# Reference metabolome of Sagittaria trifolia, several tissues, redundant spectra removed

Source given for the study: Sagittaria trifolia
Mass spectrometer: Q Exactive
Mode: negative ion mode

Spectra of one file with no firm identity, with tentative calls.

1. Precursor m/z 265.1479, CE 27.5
strong (>30%): 96.9601 [HO4S-] 265.1476 [C12H25O4S- (precursor)]
Assignment: Likely Dodecyl sulfate, CCCCCCCCCCCCOS(=O)(=O)O or a close isomer (C12H26O4S, [M-H]-). Class: Organic sulfuric acids and derivatives.
Ranked candidates for C12H26O4S [M-H]-: Dodecyl sulfate, CCCCCCCCCCCCOS(=O)(=O)O: 0.79 | something else: 0.21

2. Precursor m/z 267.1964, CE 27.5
strong (>30%): 267.1964 [C16H27O3- (precursor)]
weak (<5%): 96.9599 98.9559 98.9646 123.0812 [C8H11O-] 125.0973 [C8H13O-] 141.1285 [C9H17O-] 185.0120 223.2072 [C15H27O-] 249.1855 [C16H25O2-]
Assignment: Ion formula C16H27O3-; adduct and structure open. Class: Fatty Acyls.

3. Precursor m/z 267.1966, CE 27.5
strong (>30%): 267.1965 [C16H27O3- (precursor)]
medium (5-30%): 81.0345 [C5H5O-] 83.0503 [C5H7O-] 99.0816 [C6H11O-] 129.0558 [C6H9O3-] 249.1861 [C16H25O2-]
weak (<5%): 57.0345 [C3H5O-] 59.0138 [C2H3O2-] 61.9882 111.0454 [C6H7O2-] 165.1286 [C11H17O-] 183.1388 [C11H19O2-] 223.2064 [C15H27O-] 250.1898
Assignment: A weak lead: FA 16:2;O, C16H28O3, [M-H]-.
